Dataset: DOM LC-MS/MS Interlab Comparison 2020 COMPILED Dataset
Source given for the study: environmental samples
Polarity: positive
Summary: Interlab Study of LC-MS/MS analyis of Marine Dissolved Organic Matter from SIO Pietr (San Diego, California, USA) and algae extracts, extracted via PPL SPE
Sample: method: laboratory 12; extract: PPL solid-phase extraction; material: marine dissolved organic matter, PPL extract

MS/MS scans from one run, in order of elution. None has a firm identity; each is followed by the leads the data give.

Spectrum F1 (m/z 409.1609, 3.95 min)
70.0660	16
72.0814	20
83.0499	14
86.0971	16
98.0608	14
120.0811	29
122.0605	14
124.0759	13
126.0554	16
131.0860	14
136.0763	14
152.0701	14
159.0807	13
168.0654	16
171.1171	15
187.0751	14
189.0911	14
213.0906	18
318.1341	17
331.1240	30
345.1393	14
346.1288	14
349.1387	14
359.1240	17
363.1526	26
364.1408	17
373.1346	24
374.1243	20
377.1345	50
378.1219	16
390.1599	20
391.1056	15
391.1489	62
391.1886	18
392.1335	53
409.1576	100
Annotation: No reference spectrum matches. Tentative formulas, best first: C20H26FN2O4S+ 0.77. Top candidate: [M+H]+ of C20H25FN2O4S. Assuming C20H26FN2O4S+: fragments: 392.1335 C20H23FNO4S+, 391.1489 C20H24FN2O3S+, 377.1345 C19H22FN2O3S+, 374.1243 C20H21FNO3S+, 359.1240 C19H20FN2O2S+, 349.1387 C18H22FN2O2S+, 346.1288 C19H21FNO2S+, 318.1341 C18H21FNOS+, 213.0906 C6H17N2O4S+, 189.0911 C12H13O2+, 187.0751 C12H11O2+, 171.1171 C13H15+, 168.0654 C8H10NO3+, 159.0807 C11H11O+, 152.0701 C8H10NO2+, 131.0860 C10H11+, 126.0554 C6H8NO2+, 124.0759 C7H10NO+, 122.0605 C7H8NO+, 120.0811 C8H10N+, 98.0608 C5H8NO+, 86.0971 C5H12N+, 83.0499 C5H7O+, 72.0814 C4H10N+, 70.0660 C4H8N+. Precursor loses H2O + NH3 to 374.1243, CH3NO to 364.1408.

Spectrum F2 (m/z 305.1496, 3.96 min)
83.0499	3	C5H7O+
87.0448	5	C4H7O2+
88.0762	5	C4H10NO+
96.0813	5	C6H10N+
105.0705	3	C8H9+
107.0862	3	C8H11+ loss of C8H10N2O4
128.0709	4	C6H10NO2+ loss of C10H11NO2
136.0758	3	C8H10NO+ loss of C8H11NO3
138.0551	5	C7H8NO2+ loss of C9H13NO2
143.0858	3	C11H11+ loss of C5H10N2O4
145.1007	3	C11H13+ loss of C5H8N2O4
152.0706	3	C8H10NO2+ loss of C8H11NO2
185.0964	3	C13H13O+ loss of C3H8N2O3
199.1120	3	C14H15O+ loss of C2H6N2O3
206.1052	3	C11H14N2O2+•
214.0866	3	C13H12NO2+ loss of C3H9NO2
221.1162	4
228.1384	3	C15H18NO+ loss of CH3NO3
231.1139	3	C13H15N2O2+ loss of C3H6O2
244.1341	3	C15H18NO2+ loss of CH3NO2
245.1277	4
246.1134	4	C14H16NO3+ loss of C2H5NO
256.1336	4
259.1001	3
259.1394	3
260.1656	5
261.1233	3	C14H17N2O3+ loss of C2H4O
263.1647	3
273.1237	15	C15H17N2O3+ loss of CH4O
274.1048	4
274.1465	7
287.1008	7
287.1385	20
288.1245	9	C16H18NO4+ loss of NH3
288.1601	8
305.1500	100	C16H21N2O4+ precursor
Annotation: Ion C16H21N2O4+, likely [M+H]+ of C16H20N2O4; structure open.
Possible structures (probability): 0.27 Tomaymycin, CC=C1CC2C(OC)Nc3cc(O)c(OC)cc3C(=O)N2C1 as [M+H]+; 0.05 Lycorine, OC1C=C2CCN3Cc4cc5c(cc4C(C1O)C23)OCO5 as [M+NH4]+; 0.68 something else

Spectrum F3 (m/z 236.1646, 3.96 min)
59.0500	7	C3H7O+ loss of C11H15NO
91.0548	74	C7H7+ loss of C7H15NO2
99.0445	5	C5H7O2+ loss of C9H15N
101.0602	48	C5H9O2+ loss of C9H13N
105.0706	3	C8H9+ loss of C6H13NO2
115.0756	5	C6H11O2+ loss of C8H11N
120.0810	47	C8H10N+ loss of C6H12O2
121.0651	3	C8H9O+ loss of C6H13NO
135.0807	4	C9H11O+ loss of C5H11NO
144.1019	16	C7H14NO2+ loss of C7H8
146.0603	3
147.0810	3	C10H11O+ loss of C4H11NO
148.0619	4
149.0961	3	C10H13O+ loss of C4H9NO
162.0900	3
163.0751	5	C10H11O2+ loss of C4H11N
163.0868	5
176.0702	3
176.1066	8	C11H14NO+ loss of C3H8O
177.1028	11
180.1018	24	C10H14NO2+ loss of C4H8
190.0855	4
190.1220	6
192.1016	3
194.0807	3
203.1178	36
204.1020	11
204.1219	12
205.0972	6
208.0961	3
217.1341	4
218.0812	12
218.1173	14
219.0771	5
219.1170	4
236.1649	100	C14H22NO2+ precursor
Annotation: Ion C14H22NO2+, likely [M+H]+ of C14H21NO2; structure open.

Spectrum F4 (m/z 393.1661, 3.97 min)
69.0344	8	C4H5O+
70.0660	11	C4H8N+
72.0815	9	C4H10N+
83.0499	9	C5H7O+
84.0451	8	C4H6NO+
86.0972	10	C5H12N+
109.0653	10	C7H9O+
120.0809	9	C8H10N+
124.0764	7	C7H10NO+
126.0553	7	C6H8NO2+
136.0753	9	C8H10NO+
137.0601	8	C8H9O2+
138.0550	7	C7H8NO2+
168.0653	7	C8H10NO3+
185.0959	7	C13H13O+
213.0911	9	C14H13O2+ loss of C5H12N2O5
215.1068	8	C14H15O2+ loss of C5H10N2O5
288.1235	8	C16H18NO4+ loss of C3H7NO3
301.1144	10
315.0947	8
329.1101	11
329.1465	8
330.1346	9	C18H20NO5+ loss of CH5NO2
331.1266	10
333.1049	8
333.1422	14
343.1287	9	C18H19N2O5+ loss of CH6O2
347.1210	11
347.1573	10
348.1422	7
357.1061	10
361.1384	15
375.1141	22
375.1553	37	C19H23N2O6+ loss of H2O
376.1404	23	C19H22NO7+ loss of NH3
393.1654	100	C19H25N2O7+ precursor
Annotation: Tentative composition C19H25N2O7+.

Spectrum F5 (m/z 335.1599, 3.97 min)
70.0660	5	C4H8N+
72.0816	5	C4H10N+
120.0811	10	C8H10N+
124.0760	4	C7H10NO+
136.0760	4	C8H10NO+ loss of C9H13NO4
157.1010	3	C12H13+ loss of C5H10N2O5
159.0804	4	C11H11O+ loss of C6H12N2O4
164.1431	6	C11H18N+ loss of C6H5NO5
173.0965	5	C12H13O+ loss of C5H10N2O4
187.1122	3	C13H15O+ loss of C4H8N2O4
201.0914	3	C13H13O2+ loss of C4H10N2O3
203.1073	4	C13H15O2+ loss of C4H8N2O3
215.1073	4	C14H15O2+ loss of C3H8N2O3
246.1138	3	C14H16NO3+ loss of C3H7NO2
261.1205	3
271.1030	4
272.0936	4	C15H14NO4+ loss of C2H9NO
272.1281	4	C16H18NO3+ loss of CH5NO2
275.1019	5
275.1364	4
276.1243	5	C15H18NO4+ loss of C2H5NO
289.1149	5
289.1526	4
290.1035	5	C15H16NO5+ loss of C2H7N
290.1415	5
291.1361	5
303.0976	6
303.1345	12	C16H19N2O4+ loss of CH4O
304.1192	3	C16H18NO5+ loss of CH5N
317.1117	13
317.1494	13
317.1873	4
318.0980	7
318.1345	11	C17H20NO5+ loss of NH3
318.1713	5
335.1609	100	C17H23N2O5+ precursor
Annotation: Tentative composition C17H23N2O5+.

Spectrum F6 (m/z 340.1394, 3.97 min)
70.0660	20	C4H8N+
95.0498	15	C6H7O+
96.0814	32	C6H10N+
97.0654	13	C6H9O+
98.0606	14	C5H8NO+
110.0605	16	C6H8NO+
113.1077	12
114.0918	35	C6H12NO+
119.0858	13	C9H11+
124.0759	20	C7H10NO+
133.1015	15
140.0707	13	C7H10NO2+
161.0962	13	C11H13O+ loss of C5H9NO6
203.1068	13	C13H15O2+ loss of C3H7NO5
209.1648	62
217.0857	13	C13H13O3+ loss of C3H9NO4
226.1919	13
227.1753	31
234.1133	14	C13H16NO3+ loss of C3H6O4
248.0919	12	C13H14NO4+ loss of C3H8O3
262.1058	21
266.1750	13
276.1241	18	C15H18NO4+ loss of CH2O2 + H2O
280.1190	13	C14H18NO5+ loss of C2H4O2
294.1336	22	C15H20NO5+ loss of CH2O2
304.1193	23	C16H18NO5+ loss of 2 H2O
307.1301	17
308.1140	15	C15H18NO6+ loss of CH4O
321.1444	22
322.0906	12
322.1290	56	C16H20NO6+ loss of H2O
322.1658	17
322.2031	14
322.2487	100
323.1235	24
340.1416	64	C16H22NO7+ precursor
Annotation: Tentative composition C16H22NO7+.

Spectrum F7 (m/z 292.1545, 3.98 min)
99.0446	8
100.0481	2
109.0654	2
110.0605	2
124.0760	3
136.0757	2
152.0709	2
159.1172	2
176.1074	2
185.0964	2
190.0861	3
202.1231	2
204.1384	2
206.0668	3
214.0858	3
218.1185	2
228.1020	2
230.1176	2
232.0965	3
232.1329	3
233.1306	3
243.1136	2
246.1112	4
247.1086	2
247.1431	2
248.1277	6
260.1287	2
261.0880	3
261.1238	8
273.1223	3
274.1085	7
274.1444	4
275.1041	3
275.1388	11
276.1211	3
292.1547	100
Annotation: Tentative composition C16H22NO4+.

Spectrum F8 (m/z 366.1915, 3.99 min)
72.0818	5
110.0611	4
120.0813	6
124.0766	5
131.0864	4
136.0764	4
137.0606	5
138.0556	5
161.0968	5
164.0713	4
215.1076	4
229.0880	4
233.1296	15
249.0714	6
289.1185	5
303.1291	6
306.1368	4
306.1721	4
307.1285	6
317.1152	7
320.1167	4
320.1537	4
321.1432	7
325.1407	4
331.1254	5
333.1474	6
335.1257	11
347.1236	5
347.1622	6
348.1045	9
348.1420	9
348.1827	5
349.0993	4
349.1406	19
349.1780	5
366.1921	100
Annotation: Tentative composition C19H28NO6+.

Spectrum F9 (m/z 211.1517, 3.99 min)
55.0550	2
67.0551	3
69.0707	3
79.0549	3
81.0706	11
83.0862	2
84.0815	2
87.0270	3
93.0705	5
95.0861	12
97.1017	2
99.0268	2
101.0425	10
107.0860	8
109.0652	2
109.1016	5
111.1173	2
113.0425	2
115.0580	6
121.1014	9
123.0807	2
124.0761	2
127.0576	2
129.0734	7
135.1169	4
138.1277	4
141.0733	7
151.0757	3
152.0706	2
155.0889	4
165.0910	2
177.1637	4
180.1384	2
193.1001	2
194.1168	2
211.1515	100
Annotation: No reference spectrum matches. No formula scored well. Precursor loses H2S to 177.1637, C4H8 to 155.0889. By mass alone: 135.1169 C10H15+, 111.1173 C8H15+, 109.1016 C8H13+, 107.0860 C8H11+, 97.1017 C7H13+, 95.0861 C7H11+, 93.0705 C7H9+, 84.0815 C5H10N+, 83.0862 C6H11+, 81.0706 C6H9+, 79.0549 C6H7+.

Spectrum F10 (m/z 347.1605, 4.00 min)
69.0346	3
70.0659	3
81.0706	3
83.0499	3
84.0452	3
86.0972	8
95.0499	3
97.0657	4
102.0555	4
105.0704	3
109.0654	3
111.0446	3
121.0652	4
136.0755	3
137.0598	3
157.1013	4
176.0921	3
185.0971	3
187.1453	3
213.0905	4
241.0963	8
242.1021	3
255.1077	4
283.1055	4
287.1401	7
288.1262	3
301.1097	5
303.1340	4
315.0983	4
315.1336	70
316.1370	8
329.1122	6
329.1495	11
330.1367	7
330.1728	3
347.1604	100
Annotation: Ion C18H23N2O5+, likely [M+H]+ of C18H22N2O5; structure open.

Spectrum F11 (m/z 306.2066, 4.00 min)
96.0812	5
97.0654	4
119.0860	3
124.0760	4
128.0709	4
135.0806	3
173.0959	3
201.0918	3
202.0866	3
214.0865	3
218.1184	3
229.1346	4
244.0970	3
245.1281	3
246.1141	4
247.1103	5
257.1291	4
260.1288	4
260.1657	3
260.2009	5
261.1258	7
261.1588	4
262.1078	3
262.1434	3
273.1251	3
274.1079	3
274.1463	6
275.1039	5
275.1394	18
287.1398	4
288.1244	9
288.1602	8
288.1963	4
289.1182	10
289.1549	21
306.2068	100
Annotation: Tentative composition C18H28NO3+.

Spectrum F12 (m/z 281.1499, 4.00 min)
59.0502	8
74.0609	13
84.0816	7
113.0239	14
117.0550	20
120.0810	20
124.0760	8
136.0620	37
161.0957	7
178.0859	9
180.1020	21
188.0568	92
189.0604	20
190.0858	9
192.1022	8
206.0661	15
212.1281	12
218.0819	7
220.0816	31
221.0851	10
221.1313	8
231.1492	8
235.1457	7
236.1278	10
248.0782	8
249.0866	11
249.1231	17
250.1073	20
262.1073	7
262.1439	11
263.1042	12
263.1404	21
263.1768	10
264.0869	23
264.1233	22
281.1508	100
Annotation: Ion C14H21N2O4+, likely [M+H]+ of C14H20N2O4; structure open.

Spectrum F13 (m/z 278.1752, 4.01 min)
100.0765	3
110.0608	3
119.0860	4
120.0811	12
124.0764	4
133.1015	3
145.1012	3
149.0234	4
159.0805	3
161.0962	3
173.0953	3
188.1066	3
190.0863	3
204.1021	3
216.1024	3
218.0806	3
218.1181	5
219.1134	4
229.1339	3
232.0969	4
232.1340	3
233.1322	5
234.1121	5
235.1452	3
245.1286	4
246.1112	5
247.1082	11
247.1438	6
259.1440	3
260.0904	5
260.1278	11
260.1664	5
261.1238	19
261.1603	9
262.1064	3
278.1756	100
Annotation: Tentative composition C16H24NO3+.

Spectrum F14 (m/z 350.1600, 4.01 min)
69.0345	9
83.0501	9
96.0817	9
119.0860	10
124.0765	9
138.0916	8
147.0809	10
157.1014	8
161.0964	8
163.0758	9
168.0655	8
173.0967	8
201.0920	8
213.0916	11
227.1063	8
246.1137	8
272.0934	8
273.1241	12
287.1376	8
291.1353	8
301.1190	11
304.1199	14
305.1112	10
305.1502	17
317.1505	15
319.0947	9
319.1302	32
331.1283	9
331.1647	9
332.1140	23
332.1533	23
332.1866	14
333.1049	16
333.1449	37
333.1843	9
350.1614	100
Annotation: Tentative composition C18H24NO6+.

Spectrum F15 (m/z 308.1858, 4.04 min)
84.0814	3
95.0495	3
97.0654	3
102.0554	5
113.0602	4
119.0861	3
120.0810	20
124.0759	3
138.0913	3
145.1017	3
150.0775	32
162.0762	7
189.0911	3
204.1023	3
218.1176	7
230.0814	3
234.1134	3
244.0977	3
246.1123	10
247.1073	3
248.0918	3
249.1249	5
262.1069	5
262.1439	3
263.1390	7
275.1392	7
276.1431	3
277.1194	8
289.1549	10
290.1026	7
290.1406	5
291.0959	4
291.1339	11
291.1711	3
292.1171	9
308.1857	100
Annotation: Tentative composition C17H26NO4+. This scan alone may not settle the call.

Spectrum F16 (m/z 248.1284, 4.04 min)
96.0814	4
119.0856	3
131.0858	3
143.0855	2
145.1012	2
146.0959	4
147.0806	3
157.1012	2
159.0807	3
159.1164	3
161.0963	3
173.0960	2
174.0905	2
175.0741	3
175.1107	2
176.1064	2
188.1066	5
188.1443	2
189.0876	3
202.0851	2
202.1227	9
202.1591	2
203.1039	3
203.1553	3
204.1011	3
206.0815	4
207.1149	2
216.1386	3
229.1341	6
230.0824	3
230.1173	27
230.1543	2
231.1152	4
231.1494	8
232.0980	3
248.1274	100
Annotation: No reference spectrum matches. Tentative formulas, best first: C14H18NO3+ 0.86. Top candidate: [M+H]+ of C14H17NO3. Assuming C14H18NO3+: assigned ions: 232.0980 C13H14NO3+, 230.1173 C14H16NO2+, 206.0815 C11H12NO3+, 202.1227 C13H16NO+, 173.0960 C12H13O+, 161.0963 C11H13O+, 159.1164 C12H15+, 159.0807 C11H11O+, 157.1012 C12H13+, 147.0806 C10H11O+, 146.0959 C10H12N+, 145.1012 C11H13+, 143.0855 C11H11+, 131.0858 C10H11+, 119.0856 C9H11+, 96.0814 C6H10N+. Precursor loses H2O to 230.1173, C3H6 to 206.0815, CH2O2 to 202.1227, C2H4O2 to 188.1066.
